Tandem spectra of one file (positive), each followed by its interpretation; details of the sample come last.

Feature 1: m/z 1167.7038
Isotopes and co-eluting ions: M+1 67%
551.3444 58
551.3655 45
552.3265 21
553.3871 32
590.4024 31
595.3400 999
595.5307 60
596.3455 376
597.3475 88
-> Ion formula probably C60H104NaO20+. Another ion of the same compound would help confirm this. Some main peaks are unassigned, so the spectrum may be mixed. It comes off at 179 s. Energy setting: 20.

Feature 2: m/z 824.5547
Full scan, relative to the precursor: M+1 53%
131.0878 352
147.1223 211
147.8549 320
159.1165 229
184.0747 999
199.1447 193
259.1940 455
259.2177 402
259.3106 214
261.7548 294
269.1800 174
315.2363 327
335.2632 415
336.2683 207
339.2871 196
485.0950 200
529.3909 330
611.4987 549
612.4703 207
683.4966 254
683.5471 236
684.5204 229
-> By mass alone: 159.1165 C12H15+. It comes off at 179 s. Energy setting: 20.

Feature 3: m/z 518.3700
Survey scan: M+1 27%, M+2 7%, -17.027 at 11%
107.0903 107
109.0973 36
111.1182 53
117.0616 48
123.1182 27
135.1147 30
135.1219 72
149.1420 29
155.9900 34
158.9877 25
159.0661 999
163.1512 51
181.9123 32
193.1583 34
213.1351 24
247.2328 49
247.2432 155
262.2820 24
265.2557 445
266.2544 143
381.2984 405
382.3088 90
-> [M+NH4]+ of C27H48O8; a weak lead is 2,3-diacetyloxypropyl 9-acetyloxyoctadecanoate, CCCCCCCCCC(CCCCCCCC(=O)OCC(COC(C)=O)OC(C)=O)OC(C)=O or something close to it. This scan alone may not settle the call. (p = 0.52). It comes off at 180 s. Energy setting: 20.
Structure candidates for C27H48O8 [M+NH4]+, most likely first: 2,3-diacetyloxypropyl 12-acetyloxyoctadecanoate, CCCCCCC(CCCCCCCCCCC(=O)OCC(COC(C)=O)OC(C)=O)OC(C)=O 0.30; 1,3-diacetyloxypropan-2-yl 12-acetyloxyoctadecanoate, CCCCCCC(CCCCCCCCCCC(=O)OC(COC(C)=O)COC(C)=O)OC(C)=O 0.06; CCCCCCCC(CCCCCCCCCC(=O)OCC(COC(C)=O)OC(C)=O)OC(C)=O 0.06; 2,3-diacetyloxypropyl 9-acetyloxyoctadecanoate, CCCCCCCCCC(CCCCCCCC(=O)OCC(COC(C)=O)OC(C)=O)OC(C)=O 0.04; 1,3-diacetyloxypropan-2-yl 10-acetyloxyoctadecanoate, CCCCCCCCC(CCCCCCCCC(=O)OC(COC(C)=O)COC(C)=O)OC(C)=O 0.03; something else 0.51
Fragment ions: 159.0661 C7H11O4+; 247.2432 C18H31+; 381.2984 C23H41O4+; 382.3088 C26H40NO+

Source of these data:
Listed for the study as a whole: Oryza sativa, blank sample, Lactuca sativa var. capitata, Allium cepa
Mass spectrometer: Waters Xevo G2 Q-Tof
Sample: tissue: leaf, stem; growth med: soil (promix and vermiculite); organism: Sesamum indicum
Project: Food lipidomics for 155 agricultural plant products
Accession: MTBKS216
